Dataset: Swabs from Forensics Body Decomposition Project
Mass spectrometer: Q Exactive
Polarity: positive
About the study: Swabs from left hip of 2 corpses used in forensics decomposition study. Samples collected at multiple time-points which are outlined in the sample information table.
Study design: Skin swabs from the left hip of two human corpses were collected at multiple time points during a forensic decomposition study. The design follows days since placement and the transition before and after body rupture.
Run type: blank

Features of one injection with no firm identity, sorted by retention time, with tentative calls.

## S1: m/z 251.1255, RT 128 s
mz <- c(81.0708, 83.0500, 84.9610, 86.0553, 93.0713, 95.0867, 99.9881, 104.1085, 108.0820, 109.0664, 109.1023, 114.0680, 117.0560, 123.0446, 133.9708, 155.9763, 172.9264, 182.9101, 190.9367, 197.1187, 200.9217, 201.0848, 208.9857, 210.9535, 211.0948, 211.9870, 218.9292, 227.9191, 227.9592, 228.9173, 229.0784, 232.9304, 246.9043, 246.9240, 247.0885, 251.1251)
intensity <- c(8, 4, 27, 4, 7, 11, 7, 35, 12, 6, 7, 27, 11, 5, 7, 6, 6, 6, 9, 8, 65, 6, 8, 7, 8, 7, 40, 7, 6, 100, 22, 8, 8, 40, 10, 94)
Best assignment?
Low-mass fragments fit 109.1023 C8H13+, 95.0867 C7H11+, 81.0708 C6H9+.

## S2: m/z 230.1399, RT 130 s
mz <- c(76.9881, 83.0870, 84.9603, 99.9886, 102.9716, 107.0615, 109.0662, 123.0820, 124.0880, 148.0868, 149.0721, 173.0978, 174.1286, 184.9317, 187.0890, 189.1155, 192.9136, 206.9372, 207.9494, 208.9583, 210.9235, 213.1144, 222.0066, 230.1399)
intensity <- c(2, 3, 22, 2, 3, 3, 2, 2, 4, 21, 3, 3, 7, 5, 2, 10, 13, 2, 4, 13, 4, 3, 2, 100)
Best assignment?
Best ion formula, uncertain: C12H16N5+. This spectrum alone may not be enough to confirm it.

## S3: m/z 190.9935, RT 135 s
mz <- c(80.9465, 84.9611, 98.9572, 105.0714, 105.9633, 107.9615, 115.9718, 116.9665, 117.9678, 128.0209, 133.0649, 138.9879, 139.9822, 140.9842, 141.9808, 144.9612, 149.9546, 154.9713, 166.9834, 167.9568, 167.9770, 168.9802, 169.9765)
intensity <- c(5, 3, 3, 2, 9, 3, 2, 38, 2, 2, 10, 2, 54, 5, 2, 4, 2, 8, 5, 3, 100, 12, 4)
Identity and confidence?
Reads as inorganic or metal-containing ion. (p = 0.80)

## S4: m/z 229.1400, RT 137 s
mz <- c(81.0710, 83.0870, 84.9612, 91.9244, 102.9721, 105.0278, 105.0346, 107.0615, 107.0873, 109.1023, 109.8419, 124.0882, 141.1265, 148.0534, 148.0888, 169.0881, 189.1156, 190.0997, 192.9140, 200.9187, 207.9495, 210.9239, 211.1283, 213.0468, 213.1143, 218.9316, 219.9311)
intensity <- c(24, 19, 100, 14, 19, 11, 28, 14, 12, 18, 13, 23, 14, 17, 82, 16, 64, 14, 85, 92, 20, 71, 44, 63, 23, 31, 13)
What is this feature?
Low-mass fragments fit 109.1023 C8H13+, 81.0710 C6H9+.

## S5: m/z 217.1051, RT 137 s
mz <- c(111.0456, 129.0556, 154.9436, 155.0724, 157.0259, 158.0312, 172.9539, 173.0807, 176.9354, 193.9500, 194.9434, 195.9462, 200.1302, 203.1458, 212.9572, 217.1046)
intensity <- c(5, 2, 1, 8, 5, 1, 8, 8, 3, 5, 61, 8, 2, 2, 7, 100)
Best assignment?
Reads as inorganic or metal-containing ion. A better scan would help confirm this. (p = 0.78)

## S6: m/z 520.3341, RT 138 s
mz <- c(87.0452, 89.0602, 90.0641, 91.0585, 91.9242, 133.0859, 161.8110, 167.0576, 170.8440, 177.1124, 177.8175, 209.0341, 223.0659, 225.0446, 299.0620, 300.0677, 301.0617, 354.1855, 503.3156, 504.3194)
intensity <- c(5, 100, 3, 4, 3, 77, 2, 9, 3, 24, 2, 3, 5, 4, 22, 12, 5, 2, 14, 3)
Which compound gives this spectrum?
[M+NH4]+ of C22H46O12; best candidate, uncertain: undecaethylene glycol, OCCOCCOCCOCCOCCOCCOCCOCCOCCOCCOCCO. This ion alone may not settle the call. (p = 0.51).
Fragment ions: 177.1124 = C8H17O4+; 133.0859 = C6H13O3+; 89.0602 = C4H9O2+; 87.0452 = C4H7O2+

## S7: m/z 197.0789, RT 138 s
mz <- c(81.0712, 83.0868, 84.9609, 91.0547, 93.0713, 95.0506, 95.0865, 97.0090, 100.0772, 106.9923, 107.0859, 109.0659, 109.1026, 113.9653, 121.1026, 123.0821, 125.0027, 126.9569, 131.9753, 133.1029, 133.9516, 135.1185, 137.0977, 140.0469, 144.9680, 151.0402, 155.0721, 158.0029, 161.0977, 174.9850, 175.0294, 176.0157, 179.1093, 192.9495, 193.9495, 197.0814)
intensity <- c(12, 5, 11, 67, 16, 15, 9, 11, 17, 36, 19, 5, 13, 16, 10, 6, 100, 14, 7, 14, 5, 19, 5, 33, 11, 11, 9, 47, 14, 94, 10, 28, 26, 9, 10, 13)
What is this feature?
Best ion formula, uncertain: C8H14NaO4+. This spectrum alone may not be enough to confirm it. Some main peaks are unassigned, so the spectrum may be mixed.

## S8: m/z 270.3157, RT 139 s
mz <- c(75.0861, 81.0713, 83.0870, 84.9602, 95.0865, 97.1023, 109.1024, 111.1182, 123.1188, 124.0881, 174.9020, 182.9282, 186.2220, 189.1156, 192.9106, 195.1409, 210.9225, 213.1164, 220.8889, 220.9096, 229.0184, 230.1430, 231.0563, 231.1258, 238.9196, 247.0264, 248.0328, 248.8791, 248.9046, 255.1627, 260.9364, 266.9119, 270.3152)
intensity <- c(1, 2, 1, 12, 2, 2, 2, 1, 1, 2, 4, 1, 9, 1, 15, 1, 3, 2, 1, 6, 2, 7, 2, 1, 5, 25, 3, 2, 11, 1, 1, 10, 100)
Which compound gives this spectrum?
Best ion formula, uncertain: C18H40N+. A better scan would help confirm this.

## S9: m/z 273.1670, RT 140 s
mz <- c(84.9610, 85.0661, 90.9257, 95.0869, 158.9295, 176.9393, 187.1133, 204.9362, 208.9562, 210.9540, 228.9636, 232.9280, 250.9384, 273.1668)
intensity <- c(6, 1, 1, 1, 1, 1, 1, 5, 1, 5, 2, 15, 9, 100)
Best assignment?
Reads as inorganic or metal-containing ion. (p = 0.80)

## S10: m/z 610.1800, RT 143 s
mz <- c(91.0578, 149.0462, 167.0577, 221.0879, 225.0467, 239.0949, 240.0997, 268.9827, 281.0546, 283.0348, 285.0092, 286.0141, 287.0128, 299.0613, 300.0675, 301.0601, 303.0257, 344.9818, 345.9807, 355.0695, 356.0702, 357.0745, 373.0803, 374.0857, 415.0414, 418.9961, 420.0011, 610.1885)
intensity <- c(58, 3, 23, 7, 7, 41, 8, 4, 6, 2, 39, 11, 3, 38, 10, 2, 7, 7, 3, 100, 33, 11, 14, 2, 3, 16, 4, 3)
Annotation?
Reads as siloxane background ion. (p = 0.95)

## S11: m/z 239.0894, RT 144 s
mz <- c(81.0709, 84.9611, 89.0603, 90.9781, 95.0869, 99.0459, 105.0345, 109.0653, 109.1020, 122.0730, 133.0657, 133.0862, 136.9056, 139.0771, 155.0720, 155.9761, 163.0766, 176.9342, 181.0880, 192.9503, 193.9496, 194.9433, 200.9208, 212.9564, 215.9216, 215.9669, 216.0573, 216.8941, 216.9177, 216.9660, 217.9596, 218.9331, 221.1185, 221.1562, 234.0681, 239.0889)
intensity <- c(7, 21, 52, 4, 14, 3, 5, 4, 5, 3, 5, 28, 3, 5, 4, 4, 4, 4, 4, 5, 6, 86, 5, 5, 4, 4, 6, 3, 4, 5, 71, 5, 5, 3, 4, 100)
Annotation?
Best ion formula, uncertain: C10H16NaO5+. This ion alone may not settle the call.

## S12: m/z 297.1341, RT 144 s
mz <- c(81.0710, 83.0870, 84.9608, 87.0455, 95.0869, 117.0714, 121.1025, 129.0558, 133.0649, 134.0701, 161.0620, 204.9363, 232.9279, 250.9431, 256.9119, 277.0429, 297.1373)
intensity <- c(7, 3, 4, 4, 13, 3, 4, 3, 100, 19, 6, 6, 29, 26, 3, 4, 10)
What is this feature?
Ion C15H21O6+, likely [M+H]+ of C15H20O6; structure open. (p = 0.83).
Fragment ions: 297.1373 = precursor; 133.0649 = C9H9O+ (C6H12O5 lost); 81.0710 = C6H9+

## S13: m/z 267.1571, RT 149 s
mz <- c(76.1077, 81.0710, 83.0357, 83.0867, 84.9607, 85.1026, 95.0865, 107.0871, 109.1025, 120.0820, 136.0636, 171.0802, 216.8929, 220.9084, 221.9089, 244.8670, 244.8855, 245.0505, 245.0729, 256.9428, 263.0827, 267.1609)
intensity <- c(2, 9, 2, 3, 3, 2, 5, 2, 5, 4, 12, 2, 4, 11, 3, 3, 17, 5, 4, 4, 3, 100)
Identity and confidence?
Low-mass fragments fit 109.1025 C8H13+, 95.0865 C7H11+, 83.0867 C6H11+, 81.0710 C6H9+.

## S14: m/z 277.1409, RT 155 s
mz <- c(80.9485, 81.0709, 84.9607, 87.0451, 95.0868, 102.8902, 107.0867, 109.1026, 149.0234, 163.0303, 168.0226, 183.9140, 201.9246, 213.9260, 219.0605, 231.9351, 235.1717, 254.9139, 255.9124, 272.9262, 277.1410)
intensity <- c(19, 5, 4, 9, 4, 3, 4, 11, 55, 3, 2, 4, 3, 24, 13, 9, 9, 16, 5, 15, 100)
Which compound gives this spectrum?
Best ion formula, uncertain: C14H22NaO4+. This spectrum alone may not be enough to confirm it.

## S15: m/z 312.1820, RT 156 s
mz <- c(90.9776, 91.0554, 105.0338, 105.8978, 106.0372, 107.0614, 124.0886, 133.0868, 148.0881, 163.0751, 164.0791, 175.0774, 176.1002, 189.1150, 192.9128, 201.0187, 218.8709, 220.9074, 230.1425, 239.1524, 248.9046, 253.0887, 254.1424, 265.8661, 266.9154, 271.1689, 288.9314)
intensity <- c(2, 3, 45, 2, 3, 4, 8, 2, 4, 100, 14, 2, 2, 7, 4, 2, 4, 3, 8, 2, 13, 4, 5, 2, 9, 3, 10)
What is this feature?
No annotation.

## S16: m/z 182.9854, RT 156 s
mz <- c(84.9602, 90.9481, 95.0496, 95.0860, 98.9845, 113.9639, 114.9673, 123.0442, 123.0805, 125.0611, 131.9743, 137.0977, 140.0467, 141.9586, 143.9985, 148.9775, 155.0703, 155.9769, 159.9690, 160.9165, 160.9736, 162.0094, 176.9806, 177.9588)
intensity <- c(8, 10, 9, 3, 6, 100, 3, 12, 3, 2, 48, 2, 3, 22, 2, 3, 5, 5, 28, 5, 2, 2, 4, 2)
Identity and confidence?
Reads as inorganic or metal-containing ion. (p = 0.80)
